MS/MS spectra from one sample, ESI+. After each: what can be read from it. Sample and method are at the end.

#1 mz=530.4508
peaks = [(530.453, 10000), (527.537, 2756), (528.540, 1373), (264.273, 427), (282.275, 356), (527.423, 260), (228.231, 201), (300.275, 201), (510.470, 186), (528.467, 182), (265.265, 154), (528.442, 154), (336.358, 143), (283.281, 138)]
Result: Composition C32H61NNaO3+; not identified further. This ion alone may not settle the call. Retention 8.6 min.

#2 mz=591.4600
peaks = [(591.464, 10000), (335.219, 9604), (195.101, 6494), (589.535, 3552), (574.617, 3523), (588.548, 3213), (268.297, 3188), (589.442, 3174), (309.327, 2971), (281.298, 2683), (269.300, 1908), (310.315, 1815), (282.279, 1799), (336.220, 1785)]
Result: Best ion formula, uncertain: C36H63O6+. Retention 8.5 min.

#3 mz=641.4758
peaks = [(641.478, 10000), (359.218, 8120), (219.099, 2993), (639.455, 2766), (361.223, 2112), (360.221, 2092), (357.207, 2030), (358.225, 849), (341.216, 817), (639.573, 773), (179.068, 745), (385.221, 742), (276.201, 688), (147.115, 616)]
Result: Best ion formula, uncertain: C40H65O6+. Confidence 0.84. Retention 8.6 min.
Assigned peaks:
  219.099 C13H15O3+
  357.207 C22H29O4+
  359.218 C22H31O4+
  641.478 C40H65O6+ precursor

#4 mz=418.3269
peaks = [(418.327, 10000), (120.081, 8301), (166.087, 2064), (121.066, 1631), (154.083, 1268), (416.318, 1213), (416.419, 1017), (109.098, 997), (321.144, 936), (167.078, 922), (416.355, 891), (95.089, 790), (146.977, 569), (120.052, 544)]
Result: Best ion formula, uncertain: C26H44NO3+. Confidence 0.56. Retention 7.6 min.
Assigned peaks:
  120.081 C8H10N+
  166.087 C9H12NO2+
  418.327 C26H44NO3+ precursor

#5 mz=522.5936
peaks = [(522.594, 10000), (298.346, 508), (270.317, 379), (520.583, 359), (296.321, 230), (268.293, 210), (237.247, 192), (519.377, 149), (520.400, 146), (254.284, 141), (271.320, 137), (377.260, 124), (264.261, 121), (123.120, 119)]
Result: Best ion formula, uncertain: C36H76N+. Retention 9.0 min.

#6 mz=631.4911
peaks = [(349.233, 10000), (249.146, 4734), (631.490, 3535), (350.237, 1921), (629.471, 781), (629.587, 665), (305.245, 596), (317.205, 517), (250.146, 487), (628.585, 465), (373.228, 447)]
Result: C37H68NaO6+; most likely C37H68O6 as [M+Na]+. No structure assigned. Confidence 0.72. Retention 8.9 min.
Assigned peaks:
  317.205 C18H30NaO3+
  349.233 C19H34NaO4+
  631.490 C37H68NaO6+ precursor

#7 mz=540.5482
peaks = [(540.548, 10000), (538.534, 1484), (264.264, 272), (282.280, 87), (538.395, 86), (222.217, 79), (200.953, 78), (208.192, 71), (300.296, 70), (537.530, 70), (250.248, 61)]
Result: Reads as inorganic or metal-containing ion. This scan alone may not settle the call. Confidence 0.70. Retention 8.9 min.

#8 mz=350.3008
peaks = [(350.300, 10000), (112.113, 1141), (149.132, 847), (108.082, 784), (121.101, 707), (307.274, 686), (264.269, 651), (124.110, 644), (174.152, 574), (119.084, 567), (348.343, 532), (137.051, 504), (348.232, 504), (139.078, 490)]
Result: Best ion formula, uncertain: C20H41NNaO2+. This ion alone may not settle the call. Retention 7.3 min.

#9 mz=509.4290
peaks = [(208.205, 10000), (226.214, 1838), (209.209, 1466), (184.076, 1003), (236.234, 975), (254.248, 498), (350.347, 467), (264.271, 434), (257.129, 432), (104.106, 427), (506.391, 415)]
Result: Best ion formula, uncertain: C30H57N2O4+. Confidence 0.52. Retention 7.8 min.
Assigned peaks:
  104.106 C5H14NO+
  184.076 C12H10NO+
  208.205 C14H26N+
  226.214 C14H28NO+
  254.248 C16H32NO+

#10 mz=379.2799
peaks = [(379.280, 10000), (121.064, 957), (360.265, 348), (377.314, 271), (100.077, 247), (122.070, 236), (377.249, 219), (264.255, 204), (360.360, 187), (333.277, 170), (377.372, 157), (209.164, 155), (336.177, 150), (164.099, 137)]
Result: Composition C21H40NaO4+; not identified further. This ion alone may not settle the call. Retention 7.2 min.

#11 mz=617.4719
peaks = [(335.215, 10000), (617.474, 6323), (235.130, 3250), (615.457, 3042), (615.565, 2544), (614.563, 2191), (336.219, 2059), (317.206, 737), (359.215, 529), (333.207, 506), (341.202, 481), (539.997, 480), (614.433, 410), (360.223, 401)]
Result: Best ion formula, uncertain: C36H66NaO6+. This scan alone may not settle the call. Confidence 0.78. Retention 8.4 min.
Assigned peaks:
  235.130 C12H20NaO3+
  317.206 C18H30NaO3+
  333.207 C20H29O4+
  335.215 C18H32NaO4+
  359.215 C20H32NaO4+
  617.474 C36H66NaO6+ precursor

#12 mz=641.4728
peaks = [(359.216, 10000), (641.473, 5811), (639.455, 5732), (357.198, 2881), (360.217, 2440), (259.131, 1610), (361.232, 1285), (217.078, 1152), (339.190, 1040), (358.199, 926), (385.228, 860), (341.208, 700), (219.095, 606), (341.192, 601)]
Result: Best ion formula, uncertain: C40H65O6+. This scan alone may not settle the call. Some main peaks are unassigned, so the spectrum may be mixed. Retention 8.5 min.

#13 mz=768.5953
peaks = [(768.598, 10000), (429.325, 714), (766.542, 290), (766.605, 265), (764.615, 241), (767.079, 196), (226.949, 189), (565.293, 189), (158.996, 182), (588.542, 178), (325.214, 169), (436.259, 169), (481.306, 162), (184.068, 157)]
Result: Composition C42H83NNaO9+; not identified further. This ion alone may not settle the call. Retention 8.9 min.

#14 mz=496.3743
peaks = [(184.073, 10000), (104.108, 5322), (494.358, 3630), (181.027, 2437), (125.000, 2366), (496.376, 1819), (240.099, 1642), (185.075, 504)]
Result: Likely the lipid LPC O-17:0 (C25H54NO6P, [M+H]+). Confidence 0.73. Retention 6.4 min.
Assigned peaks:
  104.108 C5H14NO+
  125.000 C2H6O4P+
  184.073 C5H15NO4P+
  496.376 C25H55NO6P+ precursor

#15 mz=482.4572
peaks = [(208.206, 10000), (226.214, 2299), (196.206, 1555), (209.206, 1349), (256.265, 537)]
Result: A weak lead: Cer 30:1;O2, C30H59NO3, [M+H]+. Confidence 0.69. Retention 8.6 min.
Assigned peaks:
  196.206 C13H26N+
  208.206 C14H26N+
  226.214 C14H28NO+
  256.265 C16H34NO+

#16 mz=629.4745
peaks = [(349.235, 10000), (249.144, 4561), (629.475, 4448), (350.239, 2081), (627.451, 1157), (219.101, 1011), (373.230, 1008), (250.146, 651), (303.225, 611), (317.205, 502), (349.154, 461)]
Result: Best ion formula, uncertain: C37H66NaO6+. This ion alone may not settle the call. Confidence 0.61. Retention 8.6 min.
Assigned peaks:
  219.101 C13H15O3+
  249.144 C13H22NaO3+
  317.205 C18H30NaO3+
  629.475 C37H66NaO6+ precursor

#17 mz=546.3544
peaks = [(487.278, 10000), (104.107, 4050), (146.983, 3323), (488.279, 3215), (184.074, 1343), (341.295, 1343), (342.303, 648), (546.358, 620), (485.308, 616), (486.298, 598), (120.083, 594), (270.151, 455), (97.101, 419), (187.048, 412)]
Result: Likely the lipid LPC 18:0 (C26H54NO7P, [M+Na]+). Confidence 0.88. Retention 6.5 min.
Assigned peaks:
  97.101 C7H13+
  104.107 C5H14NO+
  146.983 C4H4O4P+
  187.048 C6H13NaO3P+
  486.298 C23H46NNaO6P+ loss of C3H8O
  487.278 C23H45NaO7P+ loss of C3H9N
  546.358 C26H54NNaO7P+ precursor

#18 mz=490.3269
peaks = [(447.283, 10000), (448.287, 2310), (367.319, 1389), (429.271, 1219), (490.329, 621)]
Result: Likely the lipid LPE O-18:0 (C23H50NO6P, [M+Na]+). Confidence 0.82. Retention 6.5 min.
Assigned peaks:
  367.319 C21H44NaO3+
  429.271 C21H43NaO5P+ loss of C2H7NO
  447.283 C21H45NaO6P+ loss of C2H5N
  490.329 C23H50NNaO6P+ precursor

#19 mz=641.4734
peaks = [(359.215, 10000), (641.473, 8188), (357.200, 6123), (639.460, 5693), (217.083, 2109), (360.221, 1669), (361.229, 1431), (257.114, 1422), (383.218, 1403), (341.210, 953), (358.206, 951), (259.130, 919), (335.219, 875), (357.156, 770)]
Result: Best ion formula, uncertain: C40H65O6+. This scan alone may not settle the call. Some main peaks are unassigned, so the spectrum may be mixed. Retention 8.5 min.

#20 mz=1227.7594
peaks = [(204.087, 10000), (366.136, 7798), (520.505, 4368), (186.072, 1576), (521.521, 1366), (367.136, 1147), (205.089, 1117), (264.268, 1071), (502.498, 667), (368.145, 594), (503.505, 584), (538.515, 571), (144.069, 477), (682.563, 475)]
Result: [M+H]+ of C60H110N2O23; a weak lead is CCCCCCCCCCCCCC=CC(O)C(COC1OC(CO)C(OC2OC(CO)C(OC3OC(CO)C(O)C(O)C3NC(C)=O)C(OC3OC(CO)C(O)C(O)C3O)C2O)C(O)C1O)NC(=O)CCCCCCCCCCCCCCC or something close to it. Confidence 0.51. Retention 7.9 min.
Assigned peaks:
  204.087 C8H14NO5+
  264.268 C18H34N+
  368.145 C28H18N+
  502.498 C34H64NO+

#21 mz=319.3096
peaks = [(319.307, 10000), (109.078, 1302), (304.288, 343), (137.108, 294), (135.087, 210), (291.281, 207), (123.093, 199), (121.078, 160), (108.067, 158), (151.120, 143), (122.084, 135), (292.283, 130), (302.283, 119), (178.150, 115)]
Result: Best ion formula, uncertain: C21H39N2+. This scan alone may not settle the call. Retention 8.8 min.

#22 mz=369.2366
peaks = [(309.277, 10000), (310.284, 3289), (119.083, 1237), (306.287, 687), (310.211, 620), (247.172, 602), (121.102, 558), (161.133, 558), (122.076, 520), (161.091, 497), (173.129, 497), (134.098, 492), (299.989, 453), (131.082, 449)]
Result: By mass alone: 161.133 C12H17+, 121.102 C9H13+. Formula: undetermined. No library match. Retention 6.4 min.

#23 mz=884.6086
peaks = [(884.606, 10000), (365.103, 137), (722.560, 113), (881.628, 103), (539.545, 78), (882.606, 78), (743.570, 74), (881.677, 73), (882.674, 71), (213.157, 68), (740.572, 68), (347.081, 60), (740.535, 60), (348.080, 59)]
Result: Likely the lipid Hex2Cer 34:1;O2 (C46H87NO13, [M+Na]+). This ion alone may not settle the call. Confidence 0.73. Retention 8.4 min.
Assigned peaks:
  722.560 C42H76NO8+
  743.570 C42H79O10+
  884.606 C46H87NNaO13+ precursor

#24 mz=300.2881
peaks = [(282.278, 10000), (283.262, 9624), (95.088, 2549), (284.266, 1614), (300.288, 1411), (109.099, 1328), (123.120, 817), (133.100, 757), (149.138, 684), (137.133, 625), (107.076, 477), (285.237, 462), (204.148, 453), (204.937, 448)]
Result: [M+H]+ of C18H37NO2; a weak lead is Palmitoylethanolamide, CCCCCCCCCCCCCCCC(=O)NCCO or something close to it. This scan alone may not settle the call. Confidence 0.60. Retention 6.7 min.
Assigned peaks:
  133.100 C10H13+
  137.133 C10H17+
  282.278 C18H36NO+ loss of H2O
  283.262 C18H35O2+ loss of NH3
  300.288 C18H38NO2+ precursor
Structure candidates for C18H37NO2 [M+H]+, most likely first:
  60% Palmitoylethanolamide, CCCCCCCCCCCCCCCC(=O)NCCO
  13% N-(3-hydroxypropyl)pentadecanamide, CCCCCCCCCCCCCCC(=O)NCCCO
  27% not listed

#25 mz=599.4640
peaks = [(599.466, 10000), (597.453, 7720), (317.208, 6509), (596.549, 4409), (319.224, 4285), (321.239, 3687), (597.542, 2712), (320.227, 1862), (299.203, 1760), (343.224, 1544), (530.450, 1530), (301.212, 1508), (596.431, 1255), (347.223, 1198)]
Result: Best ion formula, uncertain: C38H63O5+. Retention 8.7 min.

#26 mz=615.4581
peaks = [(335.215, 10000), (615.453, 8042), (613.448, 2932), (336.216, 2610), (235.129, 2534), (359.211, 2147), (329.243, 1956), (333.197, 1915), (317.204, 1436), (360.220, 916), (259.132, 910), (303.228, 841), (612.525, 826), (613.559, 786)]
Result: Best ion formula, uncertain: C36H64NaO6+. Some main peaks are unassigned, so the spectrum may be mixed. Retention 8.2 min.

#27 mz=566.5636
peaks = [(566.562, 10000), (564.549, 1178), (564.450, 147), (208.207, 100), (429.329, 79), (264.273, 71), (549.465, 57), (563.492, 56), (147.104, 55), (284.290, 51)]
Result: Formula candidates: C40H72N+ 0.54. Top candidate: [M+H]+ of C40H71N. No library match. Retention 9.0 min.

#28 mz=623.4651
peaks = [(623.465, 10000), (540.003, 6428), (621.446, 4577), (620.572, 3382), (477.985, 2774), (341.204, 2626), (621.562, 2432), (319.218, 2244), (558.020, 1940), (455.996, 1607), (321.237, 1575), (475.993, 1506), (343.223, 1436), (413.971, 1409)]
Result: Best ion formula, uncertain: C40H63O5+. This ion alone may not settle the call. Retention 8.6 min.

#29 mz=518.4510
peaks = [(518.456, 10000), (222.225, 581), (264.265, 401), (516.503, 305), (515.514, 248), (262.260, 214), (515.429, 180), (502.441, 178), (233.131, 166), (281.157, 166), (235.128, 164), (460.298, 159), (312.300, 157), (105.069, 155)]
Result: Composition C31H61NNaO3+; not identified further. This ion alone may not settle the call. Retention 8.8 min.

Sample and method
Source given for the study: animalia
MS platform: maXis
Preparation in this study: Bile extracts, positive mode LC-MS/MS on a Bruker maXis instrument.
Method: positive mode LC-MS/MS, maXis
Material: bile
Title: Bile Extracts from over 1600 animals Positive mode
Keywords: Bile Acids, Animals, Bile Salts
